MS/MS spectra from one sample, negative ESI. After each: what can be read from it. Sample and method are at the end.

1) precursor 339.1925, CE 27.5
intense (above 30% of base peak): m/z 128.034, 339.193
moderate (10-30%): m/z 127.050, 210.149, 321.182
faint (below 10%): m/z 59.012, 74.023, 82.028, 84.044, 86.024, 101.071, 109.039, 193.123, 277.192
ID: Assigned ions: 321.182 C17H25N2O4-, 277.192 C16H25N2O2-, 210.149 C12H20NO2-, 193.123 C12H17O2-. Best ion formula, uncertain: C17H27N2O5-.

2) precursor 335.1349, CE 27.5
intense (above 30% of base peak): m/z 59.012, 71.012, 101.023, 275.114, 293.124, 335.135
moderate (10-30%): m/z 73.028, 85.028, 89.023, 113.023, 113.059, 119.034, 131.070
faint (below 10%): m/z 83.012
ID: Neutral losses: C2H2O to 293.124, C2H4O2 to 275.114.

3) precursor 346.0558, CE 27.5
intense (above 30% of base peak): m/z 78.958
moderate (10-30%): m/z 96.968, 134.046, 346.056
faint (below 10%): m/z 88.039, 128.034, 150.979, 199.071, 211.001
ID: [M-H]- of C10H14N5O7P, probably adenosine 5'-monophosphate, Nc1ncnc2c1ncn2C1OC(COP(=O)(O)O)C(O)C1O.

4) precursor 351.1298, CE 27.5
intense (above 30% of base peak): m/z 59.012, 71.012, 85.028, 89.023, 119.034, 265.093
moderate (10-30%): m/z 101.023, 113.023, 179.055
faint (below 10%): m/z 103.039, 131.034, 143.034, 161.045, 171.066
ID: Main product ions: 265.093 C10H17O8-, 171.066 C8H11O4-. Likely formula C14H24O10 ([M-H]-, ion C14H23O10-).

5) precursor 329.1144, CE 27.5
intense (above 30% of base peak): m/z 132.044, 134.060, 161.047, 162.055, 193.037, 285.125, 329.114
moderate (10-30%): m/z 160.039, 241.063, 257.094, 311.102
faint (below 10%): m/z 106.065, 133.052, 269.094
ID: Neutral losses: CO2 to 285.125. Fragments with one fitting formula: 133.052 C6H5N4-.

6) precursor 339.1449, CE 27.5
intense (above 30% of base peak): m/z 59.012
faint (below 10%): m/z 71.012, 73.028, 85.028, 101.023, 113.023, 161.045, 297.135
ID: Likely formula C17H24O7 ([M-H]-, ion C17H23O7-).

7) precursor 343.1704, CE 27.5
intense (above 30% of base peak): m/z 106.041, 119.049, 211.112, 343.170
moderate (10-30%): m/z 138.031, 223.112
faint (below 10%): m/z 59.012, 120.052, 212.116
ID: Fragments with one fitting formula: 138.031 C5H4N3O2-, 106.041 C5H4N3-.

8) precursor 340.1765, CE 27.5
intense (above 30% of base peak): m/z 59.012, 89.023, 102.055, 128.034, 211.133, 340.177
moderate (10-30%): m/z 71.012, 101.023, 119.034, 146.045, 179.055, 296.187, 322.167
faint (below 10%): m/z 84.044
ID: Main product ions: 322.167 C17H24NO5-, 296.187 C16H26NO4-. Best ion formula, uncertain: C17H26NO6-.

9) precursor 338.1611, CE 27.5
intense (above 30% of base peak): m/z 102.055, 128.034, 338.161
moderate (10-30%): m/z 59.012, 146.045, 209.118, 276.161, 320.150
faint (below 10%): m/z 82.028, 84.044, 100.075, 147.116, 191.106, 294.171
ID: Peaks explained: 320.150 C17H22NO5-, 276.161 C16H22NO3-, 209.118 C12H17O3-. Ion formula C17H24NO6-; adduct and structure open.

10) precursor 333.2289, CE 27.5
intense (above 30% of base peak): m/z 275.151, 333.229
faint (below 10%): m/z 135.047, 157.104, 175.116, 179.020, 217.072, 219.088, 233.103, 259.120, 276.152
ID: Candidate ion formulas, none certain: C17H33O6- (score 0.44, explains 46%).

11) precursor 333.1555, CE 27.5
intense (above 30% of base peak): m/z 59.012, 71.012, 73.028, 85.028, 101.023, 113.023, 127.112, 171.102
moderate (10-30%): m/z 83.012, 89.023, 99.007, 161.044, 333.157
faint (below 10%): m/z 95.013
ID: Best ion formula, uncertain: C15H25O8-. This spectrum alone may not be enough to confirm it.

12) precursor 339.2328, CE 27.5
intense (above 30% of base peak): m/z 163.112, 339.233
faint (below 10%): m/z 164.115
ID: Best ion formula, uncertain: C23H31O2-.

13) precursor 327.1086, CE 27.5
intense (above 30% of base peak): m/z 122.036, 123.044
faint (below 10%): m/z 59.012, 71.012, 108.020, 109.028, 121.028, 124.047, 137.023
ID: Likely formula C15H20O8 ([M-H]-, ion C15H19O8-).

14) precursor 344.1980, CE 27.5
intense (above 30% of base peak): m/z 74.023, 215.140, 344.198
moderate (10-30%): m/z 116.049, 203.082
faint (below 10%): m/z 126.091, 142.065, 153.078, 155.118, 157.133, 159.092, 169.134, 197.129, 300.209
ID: Fragment formulas: 300.209 C18H26N3O-, 215.140 C10H19N2O3-. Likely formula C19H27N3O3 ([M-H]-, ion C19H26N3O3-).

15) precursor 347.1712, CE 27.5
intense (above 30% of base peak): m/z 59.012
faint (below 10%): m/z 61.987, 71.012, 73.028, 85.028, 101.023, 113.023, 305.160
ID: Best ion formula, uncertain: C16H27O8-. This spectrum alone may not be enough to confirm it.

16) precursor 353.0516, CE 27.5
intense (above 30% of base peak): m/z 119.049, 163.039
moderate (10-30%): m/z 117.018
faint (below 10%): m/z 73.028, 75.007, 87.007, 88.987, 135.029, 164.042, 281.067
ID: Best ion formula, uncertain: C15H13O10-.

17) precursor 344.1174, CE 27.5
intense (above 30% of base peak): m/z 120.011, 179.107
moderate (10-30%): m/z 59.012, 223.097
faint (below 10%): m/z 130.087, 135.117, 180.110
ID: Likely formula C15H23NO6S ([M-H]-, ion C15H22NO6S-).

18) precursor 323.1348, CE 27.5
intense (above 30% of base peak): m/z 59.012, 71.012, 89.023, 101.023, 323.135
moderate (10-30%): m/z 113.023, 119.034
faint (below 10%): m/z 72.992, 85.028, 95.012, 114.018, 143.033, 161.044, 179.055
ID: Best ion formula, uncertain: C13H23O9-. This spectrum alone may not be enough to confirm it.

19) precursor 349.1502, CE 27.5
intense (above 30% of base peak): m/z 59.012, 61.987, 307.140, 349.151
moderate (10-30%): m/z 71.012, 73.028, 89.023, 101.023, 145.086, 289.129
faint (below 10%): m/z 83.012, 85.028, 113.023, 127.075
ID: Fragment formulas: 307.140 C13H23O8-, 289.129 C13H21O7-. Ion formula C15H25O9-; adduct and structure open.

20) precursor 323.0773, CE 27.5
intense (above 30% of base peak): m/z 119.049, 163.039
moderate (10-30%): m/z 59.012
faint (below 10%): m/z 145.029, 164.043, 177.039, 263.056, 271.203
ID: Likely formula C15H16O8 ([M-H]-, ion C15H15O8-).

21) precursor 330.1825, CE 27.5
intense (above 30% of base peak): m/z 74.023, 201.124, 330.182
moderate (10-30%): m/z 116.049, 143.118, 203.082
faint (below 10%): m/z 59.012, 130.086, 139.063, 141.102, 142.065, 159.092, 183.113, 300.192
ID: Likely formula C18H25N3O3 ([M-H]-, ion C18H24N3O3-).

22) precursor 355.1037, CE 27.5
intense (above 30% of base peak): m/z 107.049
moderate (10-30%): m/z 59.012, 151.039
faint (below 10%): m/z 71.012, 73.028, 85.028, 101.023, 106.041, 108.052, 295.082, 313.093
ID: Best ion formula, uncertain: C16H19O9-.

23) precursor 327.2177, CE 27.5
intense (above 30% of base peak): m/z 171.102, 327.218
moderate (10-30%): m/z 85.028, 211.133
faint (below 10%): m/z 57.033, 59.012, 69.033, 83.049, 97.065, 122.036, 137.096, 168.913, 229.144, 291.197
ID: Best ion formula, uncertain: C18H31O5-. This spectrum alone may not be enough to confirm it.

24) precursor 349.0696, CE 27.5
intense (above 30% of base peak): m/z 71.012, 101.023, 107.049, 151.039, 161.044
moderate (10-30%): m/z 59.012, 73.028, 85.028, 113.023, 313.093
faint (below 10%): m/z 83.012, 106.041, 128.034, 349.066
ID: Likely formula C14H18O8 ([M+Cl]-, ion C14H18ClO8-).

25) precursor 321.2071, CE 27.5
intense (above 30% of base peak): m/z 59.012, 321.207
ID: Likely formula C19H30O4 ([M-H]-, ion C19H29O4-).

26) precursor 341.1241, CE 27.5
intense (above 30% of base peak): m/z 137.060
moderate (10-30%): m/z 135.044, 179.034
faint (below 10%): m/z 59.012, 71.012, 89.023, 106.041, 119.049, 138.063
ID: Best ion formula, uncertain: C16H21O8-. This spectrum alone may not be enough to confirm it.

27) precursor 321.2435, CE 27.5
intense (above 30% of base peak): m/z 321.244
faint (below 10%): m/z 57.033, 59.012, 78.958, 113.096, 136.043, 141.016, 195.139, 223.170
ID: Ion formula C20H33O3-; adduct and structure open.

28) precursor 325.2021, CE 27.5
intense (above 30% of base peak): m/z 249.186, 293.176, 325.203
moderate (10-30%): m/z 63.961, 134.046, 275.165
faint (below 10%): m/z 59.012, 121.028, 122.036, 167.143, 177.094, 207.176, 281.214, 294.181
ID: Candidate ion formulas, none certain: C18H29O5- (score 0.92, explains 43%). The first would be C18H30O5 as [M-H]-. Under C18H29O5-: fragment formulas: 293.176 C17H25O4-, 249.186 C16H25O2-. Neutral losses: CH4O to 293.176.

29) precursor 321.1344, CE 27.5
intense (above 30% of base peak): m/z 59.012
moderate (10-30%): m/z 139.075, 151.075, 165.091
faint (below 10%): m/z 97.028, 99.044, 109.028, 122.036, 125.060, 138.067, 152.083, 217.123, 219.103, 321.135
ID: Fragments: 219.103 C13H15O3-, 217.123 C14H17O2-. Likely formula C17H22O6 ([M-H]-, ion C17H21O6-).

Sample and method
Organism listed for the study: Physcomitrium patens
Acquired on: Q Exactive
Title: Reference metabolome of Physcomitrium patens, several tissues, redundant spectra removed
